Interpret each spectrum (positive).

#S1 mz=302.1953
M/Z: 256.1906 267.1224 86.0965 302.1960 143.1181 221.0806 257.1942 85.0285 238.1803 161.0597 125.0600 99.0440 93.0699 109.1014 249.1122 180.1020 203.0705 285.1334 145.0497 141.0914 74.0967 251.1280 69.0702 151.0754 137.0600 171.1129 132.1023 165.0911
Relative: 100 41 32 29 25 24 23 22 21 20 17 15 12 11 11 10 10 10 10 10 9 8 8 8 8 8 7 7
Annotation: Tentative composition C15H28NO5+. (p = 0.78). It comes off at 154 s.
Annotated peaks: m/z 302.1960 precursor | m/z 256.1906 C14H26NO3+ | m/z 238.1803 C14H24NO2+ | m/z 165.0911 C10H13O2+ | m/z 161.0597 C10H9O2+ | m/z 151.0754 C9H11O2+ | m/z 145.0497 C6H9O4+ | m/z 141.0914 C8H13O2+ | m/z 137.0600 C8H9O2+ | m/z 132.1023 C6H14NO2+ | m/z 125.0600 C7H9O2+ | m/z 109.1014 C8H13+ | m/z 99.0440 C5H7O2+ | m/z 93.0699 C7H9+ | m/z 86.0965 C5H12N+ | m/z 85.0285 C4H5O2+ | m/z 74.0967 C4H12N+ | m/z 69.0702 C5H9+

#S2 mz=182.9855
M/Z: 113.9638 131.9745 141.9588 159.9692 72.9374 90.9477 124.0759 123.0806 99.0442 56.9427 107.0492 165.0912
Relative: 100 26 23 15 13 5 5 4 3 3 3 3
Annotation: Reads as inorganic or metal-containing ion. (p = 0.80). It comes off at 149 s.

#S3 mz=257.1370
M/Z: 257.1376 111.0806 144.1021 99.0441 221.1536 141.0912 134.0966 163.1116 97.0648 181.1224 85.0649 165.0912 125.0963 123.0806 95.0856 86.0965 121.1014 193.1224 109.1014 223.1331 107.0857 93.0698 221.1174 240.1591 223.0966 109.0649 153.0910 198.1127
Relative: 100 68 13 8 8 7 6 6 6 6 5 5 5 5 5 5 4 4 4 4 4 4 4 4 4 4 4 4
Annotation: Tentative composition C11H22NaO5+. Another ion of the same compound would help confirm this. (p = 0.64). It comes off at 157 s.
Annotated peaks: m/z 257.1376 precursor | m/z 181.1224 C11H17O2+ | m/z 165.0912 C10H13O2+ | m/z 163.1116 C11H15O+ | m/z 153.0910 C9H13O2+ | m/z 141.0912 C8H13O2+ | m/z 125.0963 C8H13O+ | m/z 123.0806 C8H11O+ | m/z 121.1014 C9H13+ | m/z 111.0806 C7H11O+ | m/z 109.1014 C8H13+ | m/z 109.0649 C7H9O+ | m/z 107.0857 C8H11+ | m/z 99.0441 C5H7O2+ | m/z 97.0648 C6H9O+ | m/z 95.0856 C7H11+ | m/z 93.0698 C7H9+ | m/z 85.0649 C5H9O+
